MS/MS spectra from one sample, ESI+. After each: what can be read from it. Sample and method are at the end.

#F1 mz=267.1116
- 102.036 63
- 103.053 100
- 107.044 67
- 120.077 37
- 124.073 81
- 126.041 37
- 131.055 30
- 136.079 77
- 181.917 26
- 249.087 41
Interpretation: Ranked ion formulas (unconfirmed): C8H19N4O4S+ (70% of fragment height). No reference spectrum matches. It comes off at 6.6 min.

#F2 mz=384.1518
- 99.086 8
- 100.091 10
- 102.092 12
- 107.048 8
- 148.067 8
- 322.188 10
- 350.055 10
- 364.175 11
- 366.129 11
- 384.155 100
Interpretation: No confident formula. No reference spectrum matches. It comes off at 7.8 min.

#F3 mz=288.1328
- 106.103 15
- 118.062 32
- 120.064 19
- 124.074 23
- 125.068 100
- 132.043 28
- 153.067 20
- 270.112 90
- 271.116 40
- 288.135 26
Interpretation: Best ion formula, uncertain: C15H18N3O3+. A better scan would help confirm this. Some main peaks are unassigned, so the spectrum may be mixed. It comes off at 8.5 min.

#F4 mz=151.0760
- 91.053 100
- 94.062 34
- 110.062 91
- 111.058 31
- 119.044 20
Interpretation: Likely formula C9H10O2 ([M+H]+, ion C9H11O2+). Some main peaks are unassigned, so the spectrum may be mixed. It comes off at 6.9 min.

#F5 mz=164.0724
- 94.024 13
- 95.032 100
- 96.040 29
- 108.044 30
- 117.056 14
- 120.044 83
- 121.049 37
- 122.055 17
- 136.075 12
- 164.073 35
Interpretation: Likely formula C9H9NO2 ([M+H]+, ion C9H10NO2+). Some main peaks are unassigned, so the spectrum may be mixed. It comes off at 7.0 min.

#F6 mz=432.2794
- 106.070 5
- 133.086 8 [C6H13O3+]
- 327.205 10
- 328.203 5
- 351.936 7
- 371.228 20 [C16H35O9+ (loss of C2H7NO)]
- 411.138 4
- 412.144 5
- 415.250 100 [C18H39O10+ (loss of NH3)]
- 416.254 24
Interpretation: Tentatively Nonaethylene glycol, OCCOCCOCCOCCOCCOCCOCCOCCOCCO (C18H38O10, [M+NH4]+). A better scan would help confirm this. It comes off at 7.2 min.
Possible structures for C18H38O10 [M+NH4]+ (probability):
  Nonaethylene glycol, OCCOCCOCCOCCOCCOCCOCCOCCOCCO (0.60)
  other (0.40)

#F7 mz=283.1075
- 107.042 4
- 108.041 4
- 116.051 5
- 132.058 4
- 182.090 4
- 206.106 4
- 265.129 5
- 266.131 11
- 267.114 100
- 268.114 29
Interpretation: Best ion formula, uncertain: C14H16N2NaO3+. Another ion of the same compound would help confirm this. Some main peaks are unassigned, so the spectrum may be mixed. It comes off at 6.7 min.

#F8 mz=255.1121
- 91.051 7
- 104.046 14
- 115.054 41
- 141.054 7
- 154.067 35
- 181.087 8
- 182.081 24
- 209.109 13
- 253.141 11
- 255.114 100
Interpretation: Likely formula C15H14N2O2 ([M+H]+, ion C15H15N2O2+). It comes off at 7.6 min.

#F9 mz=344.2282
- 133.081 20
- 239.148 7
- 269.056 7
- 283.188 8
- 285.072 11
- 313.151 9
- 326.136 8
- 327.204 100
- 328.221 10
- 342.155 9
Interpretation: Ion formula C14H34NO8+; adduct and structure open. A better scan would help confirm this. It comes off at 6.2 min.

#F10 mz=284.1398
- 96.041 86
- 97.043 11
- 106.068 4
- 120.076 8 [C3H10N3O2+]
- 131.061 9 [C8H7N2+]
- 132.068 24
- 138.056 4
- 145.080 5
- 147.092 100 [C9H11N2+]
- 148.096 13
Interpretation: Best ion formula, uncertain: C16H18N3O2+. It comes off at 7.5 min.

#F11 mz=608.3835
- 133.098 8
- 309.191 16 [C14H29O7+]
- 353.228 9
- 354.366 6
- 356.061 7
- 503.317 7
- 547.325 8 [C24H51O13+ (loss of C2H7NO)]
- 591.358 100 [C26H55O14+ (loss of NH3)]
- 592.358 58 [C25H54NO14+ (loss of CH4)]
- 593.374 22
Interpretation: Best ion formula, uncertain: C26H58NO14+. A better scan would help confirm this. It comes off at 8.6 min.

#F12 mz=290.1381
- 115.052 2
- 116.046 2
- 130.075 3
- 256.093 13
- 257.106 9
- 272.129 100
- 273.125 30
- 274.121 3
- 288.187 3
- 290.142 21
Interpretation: Ranked ion formulas (unconfirmed): C16H20NO4+ (51% of fragment height). Top candidate: [M+H]+ of C16H19NO4. If C16H20NO4+: main product ions: 272.129 C16H18NO3+, 256.093 C15H14NO3+. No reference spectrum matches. It comes off at 7.0 min.

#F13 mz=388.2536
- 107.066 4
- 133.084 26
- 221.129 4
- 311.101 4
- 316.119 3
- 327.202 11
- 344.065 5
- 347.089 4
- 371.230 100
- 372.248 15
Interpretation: Ion formula C16H38NO9+; adduct and structure open. A better scan would help confirm this. It comes off at 6.7 min.

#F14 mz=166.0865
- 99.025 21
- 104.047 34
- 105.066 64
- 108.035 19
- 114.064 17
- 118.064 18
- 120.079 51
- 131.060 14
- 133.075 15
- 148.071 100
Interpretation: Likely formula C9H11NO2 ([M+H]+, ion C9H12NO2+). Some main peaks are unassigned, so the spectrum may be mixed. It comes off at 8.1 min.

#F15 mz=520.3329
- 133.083 22
- 297.150 8
- 316.108 7
- 371.229 7
- 398.240 7
- 415.234 8
- 459.287 15
- 503.308 100 [C22H47O12+ (loss of NH3)]
- 504.300 27 [C21H46NO12+ (loss of CH4)]
- 520.330 14 [C22H50NO12+ (precursor)]
Interpretation: Ion formula C22H50NO12+; adduct and structure open. A better scan would help confirm this. It comes off at 8.0 min.

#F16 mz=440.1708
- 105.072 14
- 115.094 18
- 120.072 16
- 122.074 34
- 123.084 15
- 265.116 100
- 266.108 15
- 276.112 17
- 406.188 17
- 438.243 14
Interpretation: No confident formula. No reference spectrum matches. It comes off at 8.0 min.

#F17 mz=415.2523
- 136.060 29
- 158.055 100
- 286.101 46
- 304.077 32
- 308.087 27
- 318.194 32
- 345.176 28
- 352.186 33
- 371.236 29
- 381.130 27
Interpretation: Best ion formula, uncertain: C18H39O10+. Another ion of the same compound would help confirm this. Some main peaks are unassigned, so the spectrum may be mixed. It comes off at 7.2 min.

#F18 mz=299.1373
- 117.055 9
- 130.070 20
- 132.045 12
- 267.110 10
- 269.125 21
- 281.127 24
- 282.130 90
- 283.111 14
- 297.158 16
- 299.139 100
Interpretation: Best ion formula, uncertain: C17H19N2O3+. A better scan would help confirm this. It comes off at 7.9 min.

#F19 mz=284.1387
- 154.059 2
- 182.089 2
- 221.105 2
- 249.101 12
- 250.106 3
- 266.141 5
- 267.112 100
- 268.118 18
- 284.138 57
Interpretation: Likely metal adduct ion. It comes off at 6.5 min.

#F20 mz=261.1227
- 91.048 21 [C2H7N2O2+]
- 98.064 11
- 107.049 100 [C7H7O+]
- 108.048 18
- 118.061 9
- 119.044 9 [C3H7N2O3+]
- 130.068 10
- 155.079 13 [C7H11N2O2+]
- 259.111 10
- 261.121 29 [C14H17N2O3+ (precursor)]
Interpretation: Likely formula C14H16N2O3 ([M+H]+, ion C14H17N2O3+). It comes off at 5.4 min.
Possible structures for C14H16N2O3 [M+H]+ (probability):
  cyclo(tyrosyl-prolyl), O=C1NC(Cc2ccc(O)cc2)C(=O)N2CCCC12 (0.34)
  other (0.66)

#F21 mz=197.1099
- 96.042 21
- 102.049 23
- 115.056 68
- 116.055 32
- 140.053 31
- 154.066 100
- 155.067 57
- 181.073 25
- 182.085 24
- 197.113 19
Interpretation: Best ion formula, uncertain: C13H13N2+. A better scan would help confirm this. Some main peaks are unassigned, so the spectrum may be mixed. It comes off at 7.9 min.

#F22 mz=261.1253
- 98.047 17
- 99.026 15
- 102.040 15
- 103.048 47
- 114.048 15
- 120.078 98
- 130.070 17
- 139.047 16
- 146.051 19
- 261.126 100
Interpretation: Small ions: 103.048 C3H7N2O2+. No confident formula. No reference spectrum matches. It comes off at 7.4 min.

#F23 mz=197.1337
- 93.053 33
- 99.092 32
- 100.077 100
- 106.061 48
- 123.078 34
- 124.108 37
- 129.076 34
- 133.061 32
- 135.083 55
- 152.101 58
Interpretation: No confident formula. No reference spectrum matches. It comes off at 5.9 min.

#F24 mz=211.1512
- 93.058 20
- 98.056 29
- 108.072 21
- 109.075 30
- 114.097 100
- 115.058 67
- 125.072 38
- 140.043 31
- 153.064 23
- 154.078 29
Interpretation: No confident formula. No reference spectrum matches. It comes off at 7.5 min.

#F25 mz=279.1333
- 104.047 3
- 106.065 3
- 120.077 16
- 121.081 2
- 131.060 12 [C8H7N2+]
- 132.066 28 [C5H10NO3+]
- 133.067 4
- 145.073 4
- 147.093 100 [C9H11N2+ from *n1cnc2cc(C)c(C)cc21]
- 148.095 11
Interpretation: Likely alpha-ribazole, Cc1cc2ncn(C3OC(CO)C(O)C3O)c2cc1C (C14H18N2O4, [M+H]+). It comes off at 5.5 min.
Possible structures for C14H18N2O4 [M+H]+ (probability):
  alpha-ribazole, Cc1cc2ncn(C3OC(CO)C(O)C3O)c2cc1C (0.81)
  other (0.19)

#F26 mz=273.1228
- 97.004 7 [C3HN2O2+]
- 106.060 6
- 115.055 30 [C9H7+]
- 140.050 13 [C10H6N+]
- 141.059 8
- 230.101 6
- 255.109 55 [C15H15N2O2+ (loss of H2O)]
- 256.123 10
- 271.105 7
- 273.125 100 [C15H17N2O3+ (precursor)]
Interpretation: Best ion formula, uncertain: C15H17N2O3+. A better scan would help confirm this. It comes off at 6.0 min.

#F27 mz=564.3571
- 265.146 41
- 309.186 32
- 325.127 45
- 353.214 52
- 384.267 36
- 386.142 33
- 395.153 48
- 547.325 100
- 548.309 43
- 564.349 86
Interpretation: Best ion formula, uncertain: C24H54NO13+. A better scan would help confirm this. Some main peaks are unassigned, so the spectrum may be mixed. It comes off at 8.3 min.

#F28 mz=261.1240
- 91.055 10 [C7H7+]
- 96.040 12
- 102.052 6
- 103.053 35 [C8H7+]
- 104.059 10
- 120.079 100 [C8H10N+]
- 121.082 10
- 130.061 12
- 132.066 7 [C5H10NO3+]
- 157.054 7
Interpretation: Likely formula C14H16N2O3 ([M+H]+, ion C14H17N2O3+). It comes off at 6.8 min.

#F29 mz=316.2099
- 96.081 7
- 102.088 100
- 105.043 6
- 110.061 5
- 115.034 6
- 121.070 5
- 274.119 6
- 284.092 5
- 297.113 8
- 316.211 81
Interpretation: Best ion formula, uncertain: C16H30NO5+. A better scan would help confirm this. It comes off at 5.9 min.

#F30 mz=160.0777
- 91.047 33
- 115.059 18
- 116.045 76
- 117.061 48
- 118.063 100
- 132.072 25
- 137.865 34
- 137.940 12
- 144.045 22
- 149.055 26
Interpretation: Best ion formula, uncertain: C10H10NO+. A better scan would help confirm this. Some main peaks are unassigned, so the spectrum may be mixed. It comes off at 7.1 min.

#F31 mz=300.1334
- 128.046 4
- 130.065 15 [C9H8N+]
- 131.067 4
- 140.050 4
- 167.067 5
- 169.081 4
- 265.091 4
- 282.128 45
- 283.108 100 [C16H15N2O3+ (loss of NH3)]
- 284.110 15
Interpretation: Likely formula C16H17N3O3 ([M+H]+, ion C16H18N3O3+). A better scan would help confirm this. It comes off at 7.2 min.
Possible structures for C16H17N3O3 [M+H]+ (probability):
  O=C1C2CC3(O)c4ccccc4NC3N2C(=O)C2CCCN12 (0.44)
  other (0.56)

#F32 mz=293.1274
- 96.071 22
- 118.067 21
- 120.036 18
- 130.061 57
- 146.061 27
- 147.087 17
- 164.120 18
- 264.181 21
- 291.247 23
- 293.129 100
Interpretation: Ion formula C18H17N2O2+; adduct and structure open. A better scan would help confirm this. Some main peaks are unassigned, so the spectrum may be mixed. It comes off at 8.7 min.

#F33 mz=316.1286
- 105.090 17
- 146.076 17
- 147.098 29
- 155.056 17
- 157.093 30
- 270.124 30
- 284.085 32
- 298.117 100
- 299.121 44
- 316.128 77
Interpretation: Ion formula C16H18N3O4+; adduct and structure open. A better scan would help confirm this. It comes off at 6.7 min.

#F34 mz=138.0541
- 91.771 12
- 96.037 41
- 119.897 6
- 120.043 100 [C7H6NO+ (loss of H2O)]
- 121.803 6
Interpretation: Ion formula C7H8NO2+; adduct and structure open. It comes off at 6.0 min.

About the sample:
Sample origin: Bacteria (unidentified marine isolate)
Mass spectrometer: micrOTOF-Q II
Sample: material: bacterial culture extract; insecticidal activity class: C; method: C18 reverse phase, ESI positive, micrOTOF-Q II; extract: ethyl acetate; medium: A1 liquid medium
Study: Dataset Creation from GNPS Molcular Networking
Keywords: Marine, Bacteria
